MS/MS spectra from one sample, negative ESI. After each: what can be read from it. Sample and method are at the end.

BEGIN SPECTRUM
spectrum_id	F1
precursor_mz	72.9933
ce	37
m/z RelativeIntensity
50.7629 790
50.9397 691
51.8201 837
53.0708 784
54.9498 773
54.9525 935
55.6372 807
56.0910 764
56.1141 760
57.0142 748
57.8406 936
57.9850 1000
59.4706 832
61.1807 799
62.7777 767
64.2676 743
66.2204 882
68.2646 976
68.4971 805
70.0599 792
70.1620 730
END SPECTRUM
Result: Ion C2HO3-, likely [M-H]- of C2H2O3; structure open. Some main peaks are unassigned, so the spectrum may be mixed. Retention time: 36.1 min.

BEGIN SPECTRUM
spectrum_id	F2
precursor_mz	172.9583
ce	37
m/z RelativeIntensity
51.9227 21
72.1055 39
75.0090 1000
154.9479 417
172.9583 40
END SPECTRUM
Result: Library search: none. No confident formula. Losses from the precursor: H2O to 154.9479. The spectrum may be mixed. Retention time: 35.5 min.

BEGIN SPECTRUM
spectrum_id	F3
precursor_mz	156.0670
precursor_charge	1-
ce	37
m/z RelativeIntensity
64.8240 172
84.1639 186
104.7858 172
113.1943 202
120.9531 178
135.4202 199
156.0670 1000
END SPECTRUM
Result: Ion formula C7H10NO3-; adduct and structure open. Another ion of the same compound would help confirm this. Some main peaks are unassigned, so the spectrum may be mixed. Retention time: 35.5 min.

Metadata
Organism: Mus musculus
Instrument: Thermo Q Exactive Plus Orbitrap
Preparation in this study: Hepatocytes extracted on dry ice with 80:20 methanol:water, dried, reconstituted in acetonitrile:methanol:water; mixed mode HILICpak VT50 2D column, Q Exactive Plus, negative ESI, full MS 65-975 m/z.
Sample: genotype: GLS2 knockout; material: primary hepatocytes; time: 60 min after glutamine; treatment: 5 mM glutamine resupply after glutamine-free medium; chromatography: Other; HILICpak VT50 2D column (150 mm x 2.0 mm, 5 µm particle size, Shodex, Japan)
Study: GLS2KO vs WT mouse hepatocytes
Repository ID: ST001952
